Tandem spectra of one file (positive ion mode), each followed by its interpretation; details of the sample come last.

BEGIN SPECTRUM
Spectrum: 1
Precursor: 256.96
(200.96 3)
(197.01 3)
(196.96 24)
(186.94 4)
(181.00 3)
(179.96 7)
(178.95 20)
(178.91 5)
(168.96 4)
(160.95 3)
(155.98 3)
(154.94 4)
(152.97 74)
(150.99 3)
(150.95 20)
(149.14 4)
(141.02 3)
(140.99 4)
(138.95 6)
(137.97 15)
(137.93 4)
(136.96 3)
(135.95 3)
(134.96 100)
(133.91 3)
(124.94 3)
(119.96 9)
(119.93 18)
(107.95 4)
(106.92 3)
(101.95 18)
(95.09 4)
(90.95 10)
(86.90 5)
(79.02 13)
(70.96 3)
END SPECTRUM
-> Reads as inorganic or metal-containing ion. A better scan would help confirm this. Retention 147 s.

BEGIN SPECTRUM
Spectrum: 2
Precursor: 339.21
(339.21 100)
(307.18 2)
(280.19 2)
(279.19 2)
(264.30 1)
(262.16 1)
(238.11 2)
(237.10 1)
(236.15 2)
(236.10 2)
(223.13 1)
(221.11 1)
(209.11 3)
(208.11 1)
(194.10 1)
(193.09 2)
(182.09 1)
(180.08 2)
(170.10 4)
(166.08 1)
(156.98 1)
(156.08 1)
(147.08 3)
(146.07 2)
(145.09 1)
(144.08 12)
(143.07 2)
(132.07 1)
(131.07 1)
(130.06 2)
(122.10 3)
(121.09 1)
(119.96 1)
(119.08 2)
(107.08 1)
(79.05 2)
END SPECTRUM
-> Tentatively Coronaridine, CCC1CC2CN3CCc4c([nH]c5ccccc45)C(C(=O)OC)(C2)C13 or a related isomer (C21H26N2O2, [M+H]+). Retention 158 s.
Candidates for C21H26N2O2 [M+H]+, with the chance of each: 50% Coronaridine, CCC1CC2CN3CCc4c([nH]c5ccccc45)C(C(=O)OC)(C2)C13 | 6% CCC1CC2N3CCc4c([nH]c5ccccc45)C2(C(=O)OC)CC1C3 | 3% Vincadifformine, CCC12CCCN3CCC4(C(=C(C(=O)OC)C1)Nc1ccccc14)C32 | 41% none of these

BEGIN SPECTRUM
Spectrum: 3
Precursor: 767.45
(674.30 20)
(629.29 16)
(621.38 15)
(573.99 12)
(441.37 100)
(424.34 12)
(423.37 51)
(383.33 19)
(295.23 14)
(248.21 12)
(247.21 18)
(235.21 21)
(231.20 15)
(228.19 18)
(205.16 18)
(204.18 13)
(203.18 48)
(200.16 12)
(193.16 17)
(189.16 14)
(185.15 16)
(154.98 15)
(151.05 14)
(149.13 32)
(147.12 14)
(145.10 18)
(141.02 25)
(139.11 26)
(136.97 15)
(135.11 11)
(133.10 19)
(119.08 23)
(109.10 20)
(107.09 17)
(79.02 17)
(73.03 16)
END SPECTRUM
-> Ion formula probably C41H67O13+. This spectrum alone may not be enough to confirm it. Retention 203 s.

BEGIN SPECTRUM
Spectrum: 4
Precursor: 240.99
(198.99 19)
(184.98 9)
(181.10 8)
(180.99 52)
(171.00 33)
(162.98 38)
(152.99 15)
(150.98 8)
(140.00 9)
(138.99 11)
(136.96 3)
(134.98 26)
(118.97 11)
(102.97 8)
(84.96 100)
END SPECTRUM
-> Reads as inorganic or metal-containing ion. Retention 218 s.

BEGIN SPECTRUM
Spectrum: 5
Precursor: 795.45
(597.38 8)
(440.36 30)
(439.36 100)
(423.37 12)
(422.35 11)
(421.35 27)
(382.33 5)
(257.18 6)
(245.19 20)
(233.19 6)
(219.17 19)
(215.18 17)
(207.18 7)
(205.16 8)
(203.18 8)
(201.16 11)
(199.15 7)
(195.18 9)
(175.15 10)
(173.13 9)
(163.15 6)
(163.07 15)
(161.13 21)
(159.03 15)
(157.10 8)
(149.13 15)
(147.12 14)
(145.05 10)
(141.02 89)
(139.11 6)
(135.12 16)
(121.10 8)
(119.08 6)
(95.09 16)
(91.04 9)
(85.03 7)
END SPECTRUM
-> [M+H]+ of C42H66O14; probably CC1(C)CC(=O)C2(C)CCC3(C)C(=CCC4C5(C)CCC(OC6OC(C(=O)O)C(O)C(O)C6OC6OC(CO)C(O)C(O)C6O)C(C)(CO)C5CCC43C)C2C1 or a near isomer. Retention 204 s.

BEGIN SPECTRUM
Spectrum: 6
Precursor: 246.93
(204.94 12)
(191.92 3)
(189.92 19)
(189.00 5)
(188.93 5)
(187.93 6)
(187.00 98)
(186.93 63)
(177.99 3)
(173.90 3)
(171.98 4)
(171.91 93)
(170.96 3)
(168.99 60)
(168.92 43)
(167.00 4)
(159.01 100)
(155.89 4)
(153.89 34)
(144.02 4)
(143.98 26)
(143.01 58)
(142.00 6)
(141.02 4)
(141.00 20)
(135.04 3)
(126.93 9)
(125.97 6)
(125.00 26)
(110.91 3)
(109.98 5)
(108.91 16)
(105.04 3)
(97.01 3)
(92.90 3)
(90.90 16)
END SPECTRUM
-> Reads as inorganic or metal-containing ion. A better scan would help confirm this. Retention 150 s.

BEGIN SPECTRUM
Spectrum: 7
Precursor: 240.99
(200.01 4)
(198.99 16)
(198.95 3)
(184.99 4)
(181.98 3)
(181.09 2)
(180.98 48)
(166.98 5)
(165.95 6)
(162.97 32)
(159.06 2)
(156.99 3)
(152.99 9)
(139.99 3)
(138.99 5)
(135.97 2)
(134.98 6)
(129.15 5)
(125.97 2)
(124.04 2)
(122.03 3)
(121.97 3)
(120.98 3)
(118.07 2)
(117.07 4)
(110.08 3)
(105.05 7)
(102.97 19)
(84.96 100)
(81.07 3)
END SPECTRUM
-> Reads as inorganic or metal-containing ion. Retention 161 s.

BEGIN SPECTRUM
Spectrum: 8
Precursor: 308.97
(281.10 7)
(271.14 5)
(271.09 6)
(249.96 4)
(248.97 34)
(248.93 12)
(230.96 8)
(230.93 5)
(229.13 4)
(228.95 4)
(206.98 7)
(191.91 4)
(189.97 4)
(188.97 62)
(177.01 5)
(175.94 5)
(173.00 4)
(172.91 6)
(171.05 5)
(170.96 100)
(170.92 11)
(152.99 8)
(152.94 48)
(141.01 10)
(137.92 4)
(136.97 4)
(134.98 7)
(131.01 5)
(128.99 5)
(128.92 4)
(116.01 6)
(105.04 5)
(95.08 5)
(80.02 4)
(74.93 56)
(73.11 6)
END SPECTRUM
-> Reads as inorganic or metal-containing ion. Retention 141 s.

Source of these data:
Acquired on: Maxis II HD Bruker q-TOF
Run type: standard
Study: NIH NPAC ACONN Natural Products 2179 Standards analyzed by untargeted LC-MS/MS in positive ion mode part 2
